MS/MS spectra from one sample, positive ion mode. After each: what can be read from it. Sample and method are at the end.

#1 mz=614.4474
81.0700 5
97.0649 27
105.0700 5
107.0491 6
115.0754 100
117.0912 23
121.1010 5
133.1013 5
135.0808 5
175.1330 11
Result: C30H64NO11+; most likely C30H60O11 as [M+NH4]+. No structure assigned. Class: Organooxygen compounds. Retention time: 9.5 min.
Structure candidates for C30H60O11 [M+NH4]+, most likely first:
  CC(O)COC(C)COC(C)COC(C)COC(C)COC(C)COC(C)COC(C)COC(C)COCC1CO1 (in silico): 0.14
  CC(CO)OCC(C)OCC(C)OCC(C)OCC(C)OCC(C)OCC(C)OCC(C)OCC(C)OCC1CO1 (in silico): 0.03
  something else: 0.83
Peaks:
  81.0700 C6H9+
  97.0649 C6H9O+
  105.0700 C8H9+
  107.0491 C7H7O+
  115.0754 C6H11O2+
  117.0912 C6H13O2+
  121.1010 C9H13+
  133.1013 C10H13+
  135.0808 C9H11O+
  175.1330 C9H19O3+

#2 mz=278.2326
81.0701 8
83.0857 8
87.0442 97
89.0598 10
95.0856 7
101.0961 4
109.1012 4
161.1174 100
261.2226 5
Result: Candidate ion formulas, none certain: C14H32NO4+ 0.81. Assuming C14H32NO4+: main product ions: 161.1174 C8H17O3+, 109.1012 C8H13+, 101.0961 C6H13O+, 95.0856 C7H11+, 87.0442 C4H7O2+, 83.0857 C6H11+, 81.0701 C6H9+. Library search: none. Retention time: 9.7 min.

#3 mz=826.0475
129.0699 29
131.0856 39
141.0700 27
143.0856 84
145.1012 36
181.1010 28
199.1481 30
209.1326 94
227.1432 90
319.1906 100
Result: By mass alone: 145.1012 C11H13+, 143.0856 C11H11+, 141.0700 C11H9+, 131.0856 C10H11+, 129.0699 C10H9+. No formula scored well. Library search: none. Retention time: 10.1 min.

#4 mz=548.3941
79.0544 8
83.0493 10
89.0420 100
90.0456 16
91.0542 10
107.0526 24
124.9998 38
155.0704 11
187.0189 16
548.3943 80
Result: By mass alone: 155.0704 C8H11O3+, 91.0542 C7H7+, 83.0493 C5H7O+, 79.0544 C6H7+. No formula scored well. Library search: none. Retention time: 10.1 min.

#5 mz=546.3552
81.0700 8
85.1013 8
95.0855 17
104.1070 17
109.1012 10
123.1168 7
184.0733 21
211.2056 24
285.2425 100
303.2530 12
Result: A weak lead: LPC 20:3, C28H52NO7P, [M+H]+. This scan alone may not settle the call. Retention time: 10.3 min.
Peaks:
  81.0700 C6H9+
  85.1013 C6H13+
  95.0855 C7H11+
  104.1070 C5H14NO+
  109.1012 C8H13+
  123.1168 C9H15+
  184.0733 C5H15NO4P+
  211.2056 C14H27O+
  285.2425 C17H33O3+
  303.2530 C17H35O4+

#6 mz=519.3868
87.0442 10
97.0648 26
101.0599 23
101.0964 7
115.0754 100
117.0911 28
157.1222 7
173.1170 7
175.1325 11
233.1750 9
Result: By mass alone: 173.1170 C9H17O3+, 157.1222 C9H17O2+, 117.0911 C6H13O2+, 115.0754 C6H11O2+, 101.0964 C6H13O+, 101.0599 C5H9O2+, 97.0648 C6H9O+, 87.0442 C4H7O2+. Candidate ion formulas, none certain: C32H55O3S+ 0.47. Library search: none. Retention time: 11.1 min.

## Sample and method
Source given for the study: environmental samples
Mass spectrometer: Q Exactive
Study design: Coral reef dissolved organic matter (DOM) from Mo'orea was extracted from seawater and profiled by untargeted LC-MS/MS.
Method: Q Exactive LC-MS/MS, PPL extract
Setting: coral reef, Mo'orea
Material: seawater DOM (PPL extract)
Study: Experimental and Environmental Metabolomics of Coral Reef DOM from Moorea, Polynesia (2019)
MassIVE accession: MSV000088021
